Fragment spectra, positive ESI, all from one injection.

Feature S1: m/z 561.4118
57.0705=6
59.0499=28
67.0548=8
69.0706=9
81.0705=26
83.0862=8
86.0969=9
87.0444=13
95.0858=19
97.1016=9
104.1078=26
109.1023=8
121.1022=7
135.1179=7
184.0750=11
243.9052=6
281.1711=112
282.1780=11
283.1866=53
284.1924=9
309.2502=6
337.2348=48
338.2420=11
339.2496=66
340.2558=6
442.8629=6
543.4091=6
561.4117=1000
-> Ion formula probably C32H58NaO6+. This scan alone may not settle the call. Retention 5.7 min.
Assigned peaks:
57.0705 C4H9+
59.0499 C3H7O+
67.0548 C5H7+
69.0706 C5H9+
81.0705 C6H9+
83.0862 C6H11+
87.0444 C4H7O2+
95.0858 C7H11+
97.1016 C7H13+
281.1711 C14H26NaO4+
283.1866 C14H28NaO4+
337.2348 C18H34NaO4+
339.2496 C18H36NaO4+
561.4117 C32H58NaO6+ (precursor)

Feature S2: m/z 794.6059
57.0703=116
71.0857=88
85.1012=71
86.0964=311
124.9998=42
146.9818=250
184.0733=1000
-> Likely formula C46H84NO7P ([M+H]+, ion C46H85NO7P+). Likely class: Glycerophospholipids. This scan alone may not settle the call. Retention 5.6 min.
Assigned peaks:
57.0703 C4H9+
71.0857 C5H11+
85.1012 C6H13+
86.0964 C5H12N+
124.9998 C2H6O4P+
184.0733 C5H15NO4P+

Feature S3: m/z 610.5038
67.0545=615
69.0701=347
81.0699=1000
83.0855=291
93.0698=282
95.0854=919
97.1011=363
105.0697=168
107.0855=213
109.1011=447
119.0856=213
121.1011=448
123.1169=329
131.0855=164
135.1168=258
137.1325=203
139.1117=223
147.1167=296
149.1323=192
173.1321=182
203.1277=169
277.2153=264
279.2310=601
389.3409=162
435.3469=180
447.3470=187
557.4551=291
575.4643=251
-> Tentatively the lipid FA 36:4;O4 (C36H64O6, [M+NH4]+). Retention 5.7 min.
Assigned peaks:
67.0545 C5H7+
69.0701 C5H9+
81.0699 C6H9+
83.0855 C6H11+
93.0698 C7H9+
95.0854 C7H11+
97.1011 C7H13+
105.0697 C8H9+
107.0855 C8H11+
109.1011 C8H13+
119.0856 C9H11+
121.1011 C9H13+
123.1169 C9H15+
131.0855 C10H11+
135.1168 C10H15+
137.1325 C10H17+
139.1117 C9H15O+
147.1167 C11H15+
149.1323 C11H17+
173.1321 C13H17+
203.1277 C10H19O4+
277.2153 C18H29O2+
279.2310 C18H31O2+
389.3409 C26H45O2+
435.3469 C27H47O4+
557.4551 C36H61O4+ (loss of 2 H2O + NH3)
575.4643 C36H63O5+ (loss of H2O + NH3)

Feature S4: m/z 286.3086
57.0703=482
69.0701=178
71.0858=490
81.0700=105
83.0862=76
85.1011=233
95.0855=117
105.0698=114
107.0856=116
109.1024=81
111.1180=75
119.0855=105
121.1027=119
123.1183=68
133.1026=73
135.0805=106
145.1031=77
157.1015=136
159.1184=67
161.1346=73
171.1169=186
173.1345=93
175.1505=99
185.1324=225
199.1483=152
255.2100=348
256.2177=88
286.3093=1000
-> By mass alone: 85.1011 C6H13+, 83.0862 C6H11+, 81.0700 C6H9+, 71.0858 C5H11+, 69.0701 C5H9+, 57.0703 C4H9+. Retention 5.6 min.

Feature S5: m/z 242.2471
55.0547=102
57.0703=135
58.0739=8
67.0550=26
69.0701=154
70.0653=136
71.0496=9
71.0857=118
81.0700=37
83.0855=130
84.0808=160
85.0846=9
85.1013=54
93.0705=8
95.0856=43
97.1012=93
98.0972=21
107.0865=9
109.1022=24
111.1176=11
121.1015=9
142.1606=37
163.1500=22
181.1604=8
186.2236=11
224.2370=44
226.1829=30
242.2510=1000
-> Mass differences fit H2O to 224.2370. Ranked ion formulas (unconfirmed): C15H32NO+ (79% of fragment height). The first would be C15H31NO as [M+H]+. If C15H32NO+: fragment formulas: 224.2370 C15H30N+, 121.1015 C9H13+, 111.1176 C8H15+, 98.0972 C6H12N+, 97.1012 C7H13+, 95.0856 C7H11+, 93.0705 C7H9+, 85.1013 C6H13+, 84.0808 C5H10N+, 83.0855 C6H11+, 81.0700 C6H9+, 71.0857 C5H11+, 71.0496 C4H7O+, 70.0653 C4H8N+, 69.0701 C5H9+, 67.0550 C5H7+, 57.0703 C4H9+, 55.0547 C4H7+. Retention 5.7 min.

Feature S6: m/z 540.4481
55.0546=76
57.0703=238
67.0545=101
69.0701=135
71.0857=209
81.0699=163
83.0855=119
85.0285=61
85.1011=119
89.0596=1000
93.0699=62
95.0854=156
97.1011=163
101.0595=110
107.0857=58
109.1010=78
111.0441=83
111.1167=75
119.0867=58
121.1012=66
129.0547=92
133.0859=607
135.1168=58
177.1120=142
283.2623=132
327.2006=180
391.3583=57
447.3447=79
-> Ion formula probably C28H62NO8+. This scan alone may not settle the call. Retention 5.6 min.
Assigned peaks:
55.0546 C4H7+
57.0703 C4H9+
67.0545 C5H7+
69.0701 C5H9+
71.0857 C5H11+
81.0699 C6H9+
83.0855 C6H11+
85.0285 C4H5O2+
85.1011 C6H13+
93.0699 C7H9+
95.0854 C7H11+
97.1011 C7H13+
101.0595 C5H9O2+
107.0857 C8H11+
109.1010 C8H13+
111.0441 C6H7O2+
111.1167 C8H15+
121.1012 C9H13+
129.0547 C6H9O3+
135.1168 C10H15+
283.2623 C18H35O2+
327.2006 C14H31O8+
391.3583 C26H47O2+
Chance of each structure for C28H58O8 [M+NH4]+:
CCCCCCCCCCCCCCOCCOCCOCCOCCOCCOCCOCCO, p=0.31
something else, p=0.69

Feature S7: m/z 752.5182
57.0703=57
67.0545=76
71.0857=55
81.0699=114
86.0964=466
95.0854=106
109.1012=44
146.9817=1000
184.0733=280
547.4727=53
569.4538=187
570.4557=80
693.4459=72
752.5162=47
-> Likely formula C40H76NO8P ([M+Na]+, ion C40H76NNaO8P+). Likely class: Glycerophospholipids. Retention 5.7 min.
Assigned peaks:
57.0703 C4H9+
67.0545 C5H7+
71.0857 C5H11+
81.0699 C6H9+
86.0964 C5H12N+
95.0854 C7H11+
109.1012 C8H13+
146.9817 C2H5NaO4P+
547.4727 C35H63O4+
693.4459 C37H67NaO8P+ (loss of C3H9N)
752.5162 C40H76NNaO8P+ (precursor)

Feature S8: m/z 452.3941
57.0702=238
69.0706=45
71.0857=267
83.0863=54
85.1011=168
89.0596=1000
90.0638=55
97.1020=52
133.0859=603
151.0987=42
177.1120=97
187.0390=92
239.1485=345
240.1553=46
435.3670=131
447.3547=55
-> [M+NH4]+ of C24H50O6; a weak lead is CCCCCCCCCCCCCCOCCOCCOCCOCCOCCO or something close to it. Likely class: Organooxygen compounds. Retention 5.6 min.
Assigned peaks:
57.0702 C4H9+
69.0706 C5H9+
71.0857 C5H11+
83.0863 C6H11+
85.1011 C6H13+
97.1020 C7H13+
239.1485 C10H23O6+
435.3670 C24H51O6+ (loss of NH3)
Chance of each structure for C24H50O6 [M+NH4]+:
CCCCCCCCCCCCCCOCCOCCOCCOCCOCCO, p=0.55
something else, p=0.45

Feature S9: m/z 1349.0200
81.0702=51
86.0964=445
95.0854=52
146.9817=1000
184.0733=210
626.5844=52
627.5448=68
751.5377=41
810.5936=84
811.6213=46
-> By mass alone: 95.0854 C7H11+, 86.0964 C5H12N+, 81.0702 C6H9+. Retention 5.6 min.

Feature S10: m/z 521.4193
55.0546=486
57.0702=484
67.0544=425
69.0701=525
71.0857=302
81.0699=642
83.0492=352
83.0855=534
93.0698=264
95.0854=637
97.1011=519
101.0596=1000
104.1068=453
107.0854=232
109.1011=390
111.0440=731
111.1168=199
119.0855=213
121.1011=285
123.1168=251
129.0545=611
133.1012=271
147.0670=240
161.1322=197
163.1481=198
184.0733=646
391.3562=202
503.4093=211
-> Mass differences fit H2O to 503.4093. By mass alone: 163.1481 C12H19+, 161.1322 C12H17+, 133.1012 C10H13+, 129.0545 C6H9O3+, 123.1168 C9H15+, 121.1011 C9H13+, 119.0855 C9H11+, 111.1168 C8H15+, 111.0440 C6H7O2+, 109.1011 C8H13+, 107.0854 C8H11+, 104.1068 C5H14NO+, 101.0596 C5H9O2+, 97.1011 C7H13+, 95.0854 C7H11+, 93.0698 C7H9+, 83.0855 C6H11+, 83.0492 C5H7O+, 81.0699 C6H9+, 71.0857 C5H11+, 69.0701 C5H9+, 67.0544 C5H7+, 57.0702 C4H9+, 55.0546 C4H7+. Retention 5.6 min.

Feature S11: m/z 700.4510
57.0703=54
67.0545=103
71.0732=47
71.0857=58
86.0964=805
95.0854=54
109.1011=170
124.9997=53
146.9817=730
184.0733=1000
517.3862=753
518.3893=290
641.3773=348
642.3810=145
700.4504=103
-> Ion formula probably C35H68NNaO9P+. Retention 5.7 min.
Assigned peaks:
57.0703 C4H9+
67.0545 C5H7+
71.0857 C5H11+
86.0964 C5H12N+
95.0854 C7H11+
109.1011 C8H13+
146.9817 C2H5NaO4P+
641.3773 C32H59NaO9P+ (loss of C3H9N)
700.4504 C35H68NNaO9P+ (precursor)

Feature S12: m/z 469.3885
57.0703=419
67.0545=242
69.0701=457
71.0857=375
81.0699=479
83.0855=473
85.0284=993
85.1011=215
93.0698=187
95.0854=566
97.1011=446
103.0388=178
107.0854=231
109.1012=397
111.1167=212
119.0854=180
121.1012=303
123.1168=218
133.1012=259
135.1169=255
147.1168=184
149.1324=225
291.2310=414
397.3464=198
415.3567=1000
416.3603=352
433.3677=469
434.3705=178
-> Mass differences fit 2 H2O to 433.3677, 3 H2O to 415.3567. Ranked ion formulas (unconfirmed): C28H53O5+ (90% of fragment height). The first would be C28H52O5 as [M+H]+. If C28H53O5+: fragments: 433.3677 C28H49O3+, 415.3567 C28H47O2+, 397.3464 C28H45O+, 149.1324 C11H17+, 147.1168 C11H15+, 135.1169 C10H15+, 133.1012 C10H13+, 123.1168 C9H15+, 121.1012 C9H13+, 119.0854 C9H11+, 111.1167 C8H15+, 109.1012 C8H13+, 107.0854 C8H11+, 103.0388 C4H7O3+, 97.1011 C7H13+, 95.0854 C7H11+, 93.0698 C7H9+, 85.1011 C6H13+, 85.0284 C4H5O2+, 83.0855 C6H11+, 81.0699 C6H9+, 71.0857 C5H11+, 69.0701 C5H9+, 67.0545 C5H7+, 57.0703 C4H9+. Retention 5.7 min.

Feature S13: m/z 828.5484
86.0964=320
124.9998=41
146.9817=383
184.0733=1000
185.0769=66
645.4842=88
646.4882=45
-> Ion formula probably C46H80NNaO8P+. Likely class: Glycerophospholipids. Retention 5.7 min.
Assigned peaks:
86.0964 C5H12N+
146.9817 C2H5NaO4P+

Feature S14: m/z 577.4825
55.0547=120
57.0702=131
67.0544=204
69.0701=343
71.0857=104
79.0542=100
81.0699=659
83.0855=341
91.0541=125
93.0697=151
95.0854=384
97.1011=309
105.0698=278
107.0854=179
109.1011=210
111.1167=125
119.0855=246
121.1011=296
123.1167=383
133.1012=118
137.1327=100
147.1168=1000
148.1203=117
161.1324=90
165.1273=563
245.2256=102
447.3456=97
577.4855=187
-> The ion is C36H65O5+. This scan alone may not settle the call. Retention 5.7 min.
Assigned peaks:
55.0547 C4H7+
57.0702 C4H9+
67.0544 C5H7+
69.0701 C5H9+
71.0857 C5H11+
79.0542 C6H7+
81.0699 C6H9+
83.0855 C6H11+
91.0541 C7H7+
93.0697 C7H9+
95.0854 C7H11+
97.1011 C7H13+
105.0698 C8H9+
107.0854 C8H11+
109.1011 C8H13+
111.1167 C8H15+
119.0855 C9H11+
121.1011 C9H13+
123.1167 C9H15+
133.1012 C10H13+
137.1327 C10H17+
147.1168 C11H15+
161.1324 C12H17+
165.1273 C11H17O+
245.2256 C18H29+
447.3456 C28H47O4+
577.4855 C36H65O5+ (precursor)

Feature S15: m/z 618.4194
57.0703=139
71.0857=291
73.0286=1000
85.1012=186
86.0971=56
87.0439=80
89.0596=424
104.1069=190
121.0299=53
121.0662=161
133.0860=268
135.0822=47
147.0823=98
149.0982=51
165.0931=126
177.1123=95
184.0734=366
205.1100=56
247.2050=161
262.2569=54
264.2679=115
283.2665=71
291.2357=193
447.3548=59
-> By mass alone: 133.0860 C6H13O3+, 104.1069 C5H14NO+, 89.0596 C4H9O2+, 87.0439 C4H7O2+, 86.0971 C5H12N+, 85.1012 C6H13+, 73.0286 C3H5O2+, 71.0857 C5H11+, 57.0703 C4H9+. Retention 5.5 min.

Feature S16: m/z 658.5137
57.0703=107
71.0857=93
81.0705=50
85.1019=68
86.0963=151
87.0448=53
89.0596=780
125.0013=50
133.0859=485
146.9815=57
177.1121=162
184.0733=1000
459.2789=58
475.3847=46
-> By mass alone: 133.0859 C6H13O3+, 89.0596 C4H9O2+, 87.0448 C4H7O2+, 86.0963 C5H12N+, 85.1019 C6H13+, 71.0857 C5H11+, 57.0703 C4H9+. Retention 5.5 min.

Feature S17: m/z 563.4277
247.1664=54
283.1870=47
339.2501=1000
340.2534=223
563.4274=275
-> Ion formula probably C32H60NaO6+. Retention 5.7 min.
Assigned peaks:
247.1664 C14H24NaO2+
283.1870 C14H28NaO4+
339.2501 C18H36NaO4+
563.4274 C32H60NaO6+ (precursor)

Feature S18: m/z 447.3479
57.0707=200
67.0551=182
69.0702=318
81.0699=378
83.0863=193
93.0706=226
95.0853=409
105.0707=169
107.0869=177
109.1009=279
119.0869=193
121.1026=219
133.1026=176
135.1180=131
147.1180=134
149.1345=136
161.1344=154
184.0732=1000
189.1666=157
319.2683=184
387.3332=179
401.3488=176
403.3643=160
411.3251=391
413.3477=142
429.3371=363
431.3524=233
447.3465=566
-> Mass differences fit H2O to 429.3371. By mass alone: 109.1009 C8H13+, 95.0853 C7H11+, 93.0706 C7H9+, 81.0699 C6H9+, 69.0702 C5H9+. Retention 5.6 min.

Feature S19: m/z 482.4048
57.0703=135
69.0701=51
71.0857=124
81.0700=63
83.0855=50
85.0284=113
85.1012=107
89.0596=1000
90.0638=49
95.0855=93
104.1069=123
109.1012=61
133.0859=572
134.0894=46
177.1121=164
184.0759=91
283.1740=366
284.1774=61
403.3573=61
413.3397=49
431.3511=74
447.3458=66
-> Likely formula C25H52O7 ([M+NH4]+, ion C25H56NO7+). Retention 5.5 min.
Assigned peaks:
57.0703 C4H9+
69.0701 C5H9+
71.0857 C5H11+
81.0700 C6H9+
83.0855 C6H11+
85.0284 C4H5O2+
85.1012 C6H13+
95.0855 C7H11+
109.1012 C8H13+
283.1740 C12H27O7+
Chance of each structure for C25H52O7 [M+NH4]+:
CCCCCCCCCCCCCOCCOCCOCCOCCOCCOCCO, p=0.13
CCCCCCCCCCCC(C)OCCOCCOCCOCCOCCOCCO (in silico), p=0.07
something else, p=0.80

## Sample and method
Species: Homo sapiens
Instrument: Q Exactive
Preparation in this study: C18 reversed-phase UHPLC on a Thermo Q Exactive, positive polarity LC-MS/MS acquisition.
Material: blood plasma
Method: C18 RP-UHPLC, positive mode, Q Exactive
Study: ONR HumanStudy
Keywords: Sleep
